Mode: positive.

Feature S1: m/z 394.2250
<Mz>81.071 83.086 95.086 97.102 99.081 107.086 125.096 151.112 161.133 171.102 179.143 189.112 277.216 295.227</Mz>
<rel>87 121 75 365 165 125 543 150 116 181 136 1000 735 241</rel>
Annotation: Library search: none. No formula scored well. Fragments with one fitting formula: 161.133 C12H17+, 125.096 C8H13O+, 107.086 C8H11+, 99.081 C6H11O+, 97.102 C7H13+, 95.086 C7H11+, 83.086 C6H11+, 81.071 C6H9+. Retention 384 s.

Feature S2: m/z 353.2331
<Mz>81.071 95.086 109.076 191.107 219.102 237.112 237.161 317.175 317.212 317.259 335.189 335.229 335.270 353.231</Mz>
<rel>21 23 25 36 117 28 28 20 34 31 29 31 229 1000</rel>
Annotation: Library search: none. No formula scored well. Neutral losses: 2 H2O to 317.212. Fragments with one fitting formula: 109.076 C6H9N2+, 95.086 C7H11+, 81.071 C6H9+. Retention 368 s.

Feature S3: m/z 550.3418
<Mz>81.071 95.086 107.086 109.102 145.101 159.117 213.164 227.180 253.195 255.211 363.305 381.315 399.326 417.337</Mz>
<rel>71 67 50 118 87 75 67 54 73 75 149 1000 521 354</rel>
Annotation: Ion C27H52NO8S+, likely [M+NH4]+ of C27H48O8S; structure open. Retention 389 s.

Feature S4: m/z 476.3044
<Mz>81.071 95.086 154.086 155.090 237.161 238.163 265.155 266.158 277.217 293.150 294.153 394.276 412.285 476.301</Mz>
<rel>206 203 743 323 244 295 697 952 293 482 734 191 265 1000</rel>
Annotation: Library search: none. No formula scored well. Fragments with one fitting formula: 154.086 C8H12NO2+, 95.086 C7H11+, 81.071 C6H9+. Retention 372 s.

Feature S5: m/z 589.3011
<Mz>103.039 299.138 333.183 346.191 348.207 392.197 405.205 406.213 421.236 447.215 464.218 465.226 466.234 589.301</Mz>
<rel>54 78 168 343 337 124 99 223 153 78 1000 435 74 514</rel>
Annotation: Ion C33H41N4O6+, likely [M+H]+ of C33H40N4O6; structure open. Likely class: Tetrapyrroles and derivatives. Confidence 0.84. Retention 380 s.
Assigned peaks: m/z 589.301 C33H41N4O6+ precursor; m/z 466.234 C26H32N3O5+; m/z 464.218 C26H30N3O5+; m/z 406.213 C24H28N3O3+; m/z 392.197 C23H26N3O3+; m/z 348.207 C22H26N3O+; m/z 346.191 C22H24N3O+; m/z 333.183 C21H23N3O+•; m/z 103.039 C4H7O3+
Structure candidates for C33H40N4O6 [M+H]+, most likely first: 10% CC=C1C(=CC2=NC(=Cc3[nH]c(CC4NC(=O)C(CC)=C4C)c(C)c3CCC(=O)O)C(CCC(=O)O)=C2C)NC(=O)C1C (in silico); 90% not listed

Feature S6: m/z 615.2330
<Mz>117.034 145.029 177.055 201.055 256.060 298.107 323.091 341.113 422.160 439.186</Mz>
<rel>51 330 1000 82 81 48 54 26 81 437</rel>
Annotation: Ion C34H35N2O9+, likely [M+H]+ of C34H34N2O9; structure open. Confidence 0.70. Retention 380 s.
Assigned peaks: m/z 439.186 C24H27N2O6+; m/z 422.160 C24H24NO6+; m/z 323.091 C19H15O5+; m/z 298.107 C17H16NO4+; m/z 256.060 C14H10NO4+; m/z 201.055 C12H9O3+; m/z 177.055 C10H9O3+; m/z 145.029 C9H5O2+; m/z 117.034 C8H5O+

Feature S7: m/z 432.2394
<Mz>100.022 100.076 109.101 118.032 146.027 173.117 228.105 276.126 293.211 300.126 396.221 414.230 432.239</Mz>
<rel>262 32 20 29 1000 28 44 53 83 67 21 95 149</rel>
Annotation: Ion C21H38NO6S+, likely [M+H]+ of C21H37NO6S; structure open. This scan alone may not settle the call. Confidence 0.81. Retention 381 s.
Assigned peaks: m/z 432.239 C21H38NO6S+ precursor; m/z 414.230 C21H36NO5S+ loss of H2O; m/z 300.126 C14H22NO4S+; m/z 293.211 C18H29O3+; m/z 276.126 C12H22NO4S+; m/z 228.105 C11H18NO2S+; m/z 146.027 C5H8NO2S+; m/z 100.022 C4H6NS+
Structure candidates for C21H37NO6S [M+H]+, most likely first: 9% CCCCCC(O)C(C=CC(=O)CCCCCCCC(=O)O)SCC(N)C(=O)O (in silico); 5% CCCCCC1OC1C(CC(=O)CCCCCCCC(=O)O)SCC(N)C(=O)O (in silico); 86% not listed

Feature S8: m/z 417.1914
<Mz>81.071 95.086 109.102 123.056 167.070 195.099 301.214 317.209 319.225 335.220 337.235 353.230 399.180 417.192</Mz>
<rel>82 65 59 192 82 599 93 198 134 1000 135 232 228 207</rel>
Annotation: Ion C18H34NaO7S+, likely [M+Na]+ of C18H34O7S; structure open. This ion alone may not settle the call. Confidence 0.82. Retention 370 s.
Assigned peaks: m/z 417.192 C18H34NaO7S+ precursor; m/z 399.180 C18H32NaO6S+ loss of H2O; m/z 353.230 C18H34NaO5+ loss of O2S; m/z 337.235 C18H34NaO4+ loss of SO3; m/z 335.220 C18H32NaO4+ loss of H2O3S; m/z 319.225 C18H32NaO3+ loss of H2O4S; m/z 195.099 C9H16NaO3+; m/z 167.070 C9H11O3+; m/z 109.102 C8H13+; m/z 95.086 C7H11+; m/z 81.071 C6H9+

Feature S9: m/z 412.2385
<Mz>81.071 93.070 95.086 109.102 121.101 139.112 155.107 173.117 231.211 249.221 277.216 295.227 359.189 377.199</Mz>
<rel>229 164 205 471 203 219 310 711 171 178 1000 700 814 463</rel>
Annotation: Ion C18H38NO7S+, likely [M+NH4]+ of C18H34O7S; structure open. Confidence 0.88. Retention 369 s.
Assigned peaks: m/z 377.199 C18H33O6S+ loss of H2O + NH3; m/z 359.189 C18H31O5S+ loss of 2 H2O + NH3; m/z 249.221 C17H29O+; m/z 231.211 C17H27+; m/z 173.117 C9H17O3+; m/z 155.107 C9H15O2+; m/z 139.112 C9H15O+; m/z 121.101 C9H13+; m/z 109.102 C8H13+; m/z 95.086 C7H11+; m/z 93.070 C7H9+; m/z 81.071 C6H9+

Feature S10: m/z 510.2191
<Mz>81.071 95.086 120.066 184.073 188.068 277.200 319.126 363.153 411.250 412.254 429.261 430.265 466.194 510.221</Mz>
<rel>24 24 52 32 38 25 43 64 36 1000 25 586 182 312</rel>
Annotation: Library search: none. No formula scored well. Neutral losses: SO3 to 430.265. Fragments with one fitting formula: 120.066 C4H10NO3+. Retention 369 s.

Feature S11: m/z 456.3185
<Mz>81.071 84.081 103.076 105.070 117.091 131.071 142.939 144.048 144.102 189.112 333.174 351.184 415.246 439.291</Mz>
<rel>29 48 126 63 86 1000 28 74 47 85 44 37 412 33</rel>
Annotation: Best ion formula, uncertain: C21H46NO9+. This scan alone may not settle the call. Confidence 0.71. Retention 370 s.
Assigned peaks: m/z 189.112 C9H17O4+; m/z 131.071 C6H11O3+; m/z 117.091 C6H13O2+; m/z 105.070 C8H9+; m/z 103.076 C5H11O2+
Structure candidates for C21H42O9 [M+NH4]+, most likely first: 12% CC(O)COC(C)COC(C)COC(C)COC(C)COC(C)COC(C)C(=O)O (in silico); 3% CC(O)COC(C)COC(C)COC(C)COC(C)COC(C)COCCC(=O)O; 85% not listed

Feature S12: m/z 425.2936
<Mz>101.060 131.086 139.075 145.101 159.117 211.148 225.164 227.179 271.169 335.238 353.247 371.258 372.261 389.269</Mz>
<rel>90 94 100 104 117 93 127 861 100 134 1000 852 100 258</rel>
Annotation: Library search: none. No formula scored well. Fragments with one fitting formula: 159.117 C12H15+, 145.101 C11H13+, 131.086 C10H11+, 101.060 C5H9O2+. Retention 384 s.

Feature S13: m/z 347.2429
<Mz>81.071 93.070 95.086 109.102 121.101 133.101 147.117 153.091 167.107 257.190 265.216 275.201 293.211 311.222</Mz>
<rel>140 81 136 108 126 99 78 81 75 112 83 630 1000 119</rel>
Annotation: Ion C18H35O6+, likely [M+H]+ of C18H34O6; structure open. Likely class: Fatty Acyls. Confidence 0.99. Retention 376 s.
Assigned peaks: m/z 311.222 C18H31O4+ loss of 2 H2O; m/z 293.211 C18H29O3+ loss of 3 H2O; m/z 275.201 C18H27O2+ loss of H8O4; m/z 265.216 C17H29O2+ loss of CH6O4; m/z 257.190 C18H25O+ loss of H10O5; m/z 167.107 C10H15O2+; m/z 153.091 C9H13O2+; m/z 147.117 C11H15+; m/z 133.101 C10H13+; m/z 121.101 C9H13+; m/z 109.102 C8H13+; m/z 95.086 C7H11+; m/z 93.070 C7H9+; m/z 81.071 C6H9+
Structure candidates for C18H34O6 [M+H]+, most likely first: 30% Phloionic acid, O=C(O)CCCCCCCC(O)C(O)CCCCCCCC(=O)O; 70% not listed

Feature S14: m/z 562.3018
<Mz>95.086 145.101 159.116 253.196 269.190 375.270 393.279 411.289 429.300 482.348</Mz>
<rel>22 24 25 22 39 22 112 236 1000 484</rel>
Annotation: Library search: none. Candidate ion formulas, none certain: C25H49NNaO9S+ 0.12. Retention 386 s.

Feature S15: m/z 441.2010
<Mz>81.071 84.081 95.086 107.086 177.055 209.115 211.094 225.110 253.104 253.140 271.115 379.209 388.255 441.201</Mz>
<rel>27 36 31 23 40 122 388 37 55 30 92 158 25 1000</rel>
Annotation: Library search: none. No formula scored well. Fragments with one fitting formula: 107.086 C8H11+, 95.086 C7H11+, 84.081 C5H10N+, 81.071 C6H9+. Retention 375 s.

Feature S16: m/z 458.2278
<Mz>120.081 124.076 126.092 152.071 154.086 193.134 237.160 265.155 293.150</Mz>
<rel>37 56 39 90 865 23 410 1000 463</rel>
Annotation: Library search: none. Candidate ion formulas, none certain: C24H32N3O6+ 0.26. Fragments with one fitting formula: 152.071 C8H10NO2+, 124.076 C7H10NO+. Retention 373 s.

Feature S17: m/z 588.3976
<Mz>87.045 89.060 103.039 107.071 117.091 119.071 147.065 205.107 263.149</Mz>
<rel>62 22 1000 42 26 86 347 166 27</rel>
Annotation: Best ion formula, uncertain: C27H58NO12+. Confidence 0.50. Retention 384 s.
Assigned peaks: m/z 205.107 C9H17O5+; m/z 147.065 C6H11O4+; m/z 119.071 C5H11O3+; m/z 107.071 C4H11O3+; m/z 103.039 C4H7O3+; m/z 87.045 C4H7O2+

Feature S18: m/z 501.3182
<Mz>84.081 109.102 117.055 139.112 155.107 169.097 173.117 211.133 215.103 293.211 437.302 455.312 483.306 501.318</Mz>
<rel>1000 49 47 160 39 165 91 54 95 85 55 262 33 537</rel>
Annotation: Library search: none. Candidate ion formulas, none certain: C25H45N2O8+ 0.80. If right, neutral C25H44N2O8, [M+H]+. If C25H45N2O8+: fragment formulas: 455.312 C24H43N2O6+, 437.302 C24H41N2O5+, 293.211 C18H29O3+, 215.103 C9H15N2O4+, 211.133 C12H19O3+, 173.117 C9H17O3+, 169.097 C8H13N2O2+, 139.112 C9H15O+, 117.055 C5H9O3+, 109.102 C8H13+, 84.081 C5H10N+. Neutral losses: CH2O2 to 455.312. Retention 366 s.

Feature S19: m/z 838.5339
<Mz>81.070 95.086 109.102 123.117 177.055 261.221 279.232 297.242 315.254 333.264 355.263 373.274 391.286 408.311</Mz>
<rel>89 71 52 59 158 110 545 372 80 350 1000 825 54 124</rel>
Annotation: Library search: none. No formula scored well. Fragments with one fitting formula: 123.117 C9H15+, 109.102 C8H13+, 95.086 C7H11+, 81.070 C6H9+. Retention 381 s.

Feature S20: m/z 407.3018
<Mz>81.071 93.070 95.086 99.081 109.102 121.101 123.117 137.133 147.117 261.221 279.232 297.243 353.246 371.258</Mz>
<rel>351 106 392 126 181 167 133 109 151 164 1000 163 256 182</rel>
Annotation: Ion C21H43O7+, likely [M+H]+ of C21H42O7; structure open. Confidence 0.74. Retention 390 s.
Assigned peaks: m/z 297.243 C18H33O3+; m/z 279.232 C18H31O2+; m/z 261.221 C18H29O+; m/z 147.117 C11H15+; m/z 137.133 C10H17+; m/z 123.117 C9H15+; m/z 121.101 C9H13+; m/z 109.102 C8H13+; m/z 99.081 C6H11O+; m/z 95.086 C7H11+; m/z 93.070 C7H9+; m/z 81.071 C6H9+

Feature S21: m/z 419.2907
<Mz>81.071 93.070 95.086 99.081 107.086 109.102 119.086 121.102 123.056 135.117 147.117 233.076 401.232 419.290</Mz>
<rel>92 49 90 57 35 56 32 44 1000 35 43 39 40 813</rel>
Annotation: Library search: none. Candidate ion formulas, none certain: C24H39N2O4+ 0.71. If right, neutral C24H38N2O4, [M+H]+. If C24H39N2O4+: assigned ions: 147.117 C11H15+, 123.056 C6H7N2O+, 121.102 C9H13+, 109.102 C8H13+, 99.081 C6H11O+, 95.086 C7H11+, 93.070 C7H9+, 81.071 C6H9+. Retention 388 s.

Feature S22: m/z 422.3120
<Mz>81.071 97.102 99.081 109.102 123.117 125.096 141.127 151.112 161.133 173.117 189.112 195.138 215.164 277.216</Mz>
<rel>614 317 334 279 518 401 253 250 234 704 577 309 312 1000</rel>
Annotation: Probably MG 18:1;O3, C21H40O7, as [M+NH4]+. Confidence 0.82. Retention 382 s.
Assigned peaks: m/z 277.216 C18H29O2+; m/z 215.164 C12H23O3+; m/z 195.138 C12H19O2+; m/z 189.112 C9H17O4+; m/z 173.117 C9H17O3+; m/z 161.133 C12H17+; m/z 151.112 C10H15O+; m/z 141.127 C9H17O+; m/z 125.096 C8H13O+; m/z 123.117 C9H15+; m/z 109.102 C8H13+; m/z 99.081 C6H11O+; m/z 97.102 C7H13+; m/z 81.071 C6H9+

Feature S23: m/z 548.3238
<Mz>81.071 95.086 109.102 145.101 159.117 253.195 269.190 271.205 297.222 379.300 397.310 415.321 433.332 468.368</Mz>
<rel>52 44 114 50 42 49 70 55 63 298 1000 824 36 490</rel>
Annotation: Best ion formula, uncertain: C27H50NO8S+. Retention 383 s.

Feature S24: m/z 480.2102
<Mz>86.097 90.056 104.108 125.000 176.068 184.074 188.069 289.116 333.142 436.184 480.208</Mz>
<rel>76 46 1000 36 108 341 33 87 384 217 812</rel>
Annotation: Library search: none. Candidate ion formulas, none certain: C24H31N3NaO6+ 0.09. Fragments with one fitting formula: 104.108 C5H14NO+, 86.097 C5H12N+. Commonly read as 104.108 (choline), though other structures fit. Retention 373 s.

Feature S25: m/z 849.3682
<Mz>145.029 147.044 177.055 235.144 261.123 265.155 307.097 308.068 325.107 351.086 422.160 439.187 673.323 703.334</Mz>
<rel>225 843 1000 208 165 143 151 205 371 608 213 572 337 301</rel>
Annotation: Ion C47H53N4O11+, likely [M+H]+ of C47H52N4O11; structure open. Confidence 0.84. Retention 391 s.
Assigned peaks: m/z 703.334 C38H47N4O9+; m/z 673.323 C37H45N4O8+; m/z 439.187 C24H27N2O6+; m/z 422.160 C24H24NO6+; m/z 351.086 C20H15O6+; m/z 325.107 C19H17O5+; m/z 308.068 C16H10N3O4+; m/z 307.097 C19H15O4+; m/z 265.155 C14H21N2O3+; m/z 261.123 C14H17N2O3+; m/z 235.144 C13H19N2O2+; m/z 177.055 C10H9O3+; m/z 147.044 C9H7O2+; m/z 145.029 C9H5O2+

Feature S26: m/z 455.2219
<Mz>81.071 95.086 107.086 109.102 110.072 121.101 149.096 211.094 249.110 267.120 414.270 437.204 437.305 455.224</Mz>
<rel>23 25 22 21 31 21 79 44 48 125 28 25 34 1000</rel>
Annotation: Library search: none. No formula scored well. Fragments with one fitting formula: 121.101 C9H13+, 109.102 C8H13+, 107.086 C8H11+, 95.086 C7H11+, 81.071 C6H9+. Retention 384 s.

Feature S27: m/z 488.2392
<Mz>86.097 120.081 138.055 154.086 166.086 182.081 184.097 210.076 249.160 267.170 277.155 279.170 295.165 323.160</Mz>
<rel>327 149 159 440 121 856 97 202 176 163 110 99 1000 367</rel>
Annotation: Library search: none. Candidate ion formulas, none certain: C25H34N3O7+ 0.73. If right, neutral C25H33N3O7, [M+H]+. If C25H34N3O7+: main product ions: 323.160 C16H23N2O5+, 295.165 C15H23N2O4+, 279.170 C15H23N2O3+, 277.155 C15H21N2O3+, 267.170 C14H23N2O3+, 249.160 C14H21N2O2+, 210.076 C10H12NO4+, 184.097 C9H14NO3+, 182.081 C9H12NO3+, 166.086 C9H12NO2+, 154.086 C8H12NO2+, 138.055 C7H8NO2+, 120.081 C8H10N+, 86.097 C5H12N+. Retention 368 s.

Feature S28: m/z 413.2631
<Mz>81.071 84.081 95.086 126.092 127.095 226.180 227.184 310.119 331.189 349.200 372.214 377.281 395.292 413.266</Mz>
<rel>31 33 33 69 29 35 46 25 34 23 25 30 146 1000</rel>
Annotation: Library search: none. No formula scored well. Fragments with one fitting formula: 126.092 C7H12NO+, 95.086 C7H11+, 84.081 C5H10N+, 81.071 C6H9+. Commonly read as 84.081 (lysine or pipecolate immonium), though other structures fit. Retention 382 s.

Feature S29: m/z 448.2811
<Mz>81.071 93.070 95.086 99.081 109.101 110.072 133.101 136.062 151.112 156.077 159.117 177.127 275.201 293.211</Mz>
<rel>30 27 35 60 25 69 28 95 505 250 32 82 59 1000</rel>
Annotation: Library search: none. Candidate ion formulas, none certain: C24H38N3O5+ 0.57. If right, neutral C24H37N3O5, [M+H]+. If C24H38N3O5+: fragments: 293.211 C18H29O3+, 275.201 C18H27O2+, 177.127 C12H17O+, 156.077 C6H10N3O2+, 151.112 C10H15O+, 110.072 C5H8N3+, 99.081 C6H11O+. Retention 376 s.

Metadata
Sample origin: Mus musculus
MS platform: Q Exactive
Preparation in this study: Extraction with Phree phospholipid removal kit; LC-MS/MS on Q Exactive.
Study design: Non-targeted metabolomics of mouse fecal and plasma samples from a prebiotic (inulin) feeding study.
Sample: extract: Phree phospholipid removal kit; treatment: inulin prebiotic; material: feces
Project: Plasma and Fecal Samples
